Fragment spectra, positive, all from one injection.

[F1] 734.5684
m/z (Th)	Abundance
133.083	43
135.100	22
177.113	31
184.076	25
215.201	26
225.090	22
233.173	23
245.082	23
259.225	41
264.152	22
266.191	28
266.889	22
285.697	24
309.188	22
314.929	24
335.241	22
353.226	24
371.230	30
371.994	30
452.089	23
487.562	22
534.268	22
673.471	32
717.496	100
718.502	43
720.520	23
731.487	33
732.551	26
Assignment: Tentative composition C40H81NO8P+. Observed at 337 s.

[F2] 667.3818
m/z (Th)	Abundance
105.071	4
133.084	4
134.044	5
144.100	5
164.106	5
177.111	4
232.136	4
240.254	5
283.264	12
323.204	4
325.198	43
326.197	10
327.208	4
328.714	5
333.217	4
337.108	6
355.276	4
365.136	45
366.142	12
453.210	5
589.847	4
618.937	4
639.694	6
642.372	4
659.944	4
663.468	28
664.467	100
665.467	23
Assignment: Tentative composition C34H60KO10+. This ion alone may not settle the call. Much of the strong signal is not assigned to this ion. Observed at 405 s.

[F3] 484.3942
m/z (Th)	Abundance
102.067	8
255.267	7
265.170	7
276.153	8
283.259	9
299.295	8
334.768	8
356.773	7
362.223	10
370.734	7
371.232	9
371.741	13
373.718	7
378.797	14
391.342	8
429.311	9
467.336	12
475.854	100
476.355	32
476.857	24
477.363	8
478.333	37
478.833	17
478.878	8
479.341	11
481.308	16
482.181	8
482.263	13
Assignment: Tentative composition C28H54NO5+. This scan alone may not settle the call. Much of the strong signal is not assigned to this ion. Observed at 448 s.

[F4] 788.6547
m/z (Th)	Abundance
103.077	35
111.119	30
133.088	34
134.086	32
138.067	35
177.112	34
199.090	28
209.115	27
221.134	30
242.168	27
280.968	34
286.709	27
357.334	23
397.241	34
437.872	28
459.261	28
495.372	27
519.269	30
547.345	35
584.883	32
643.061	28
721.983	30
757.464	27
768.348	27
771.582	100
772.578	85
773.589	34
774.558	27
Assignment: Tentative composition C45H91NO7P+. Observed at 471 s.

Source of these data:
Organism or sample type: Homo sapiens
Acquired on: maXis
Material: skin swab
Study: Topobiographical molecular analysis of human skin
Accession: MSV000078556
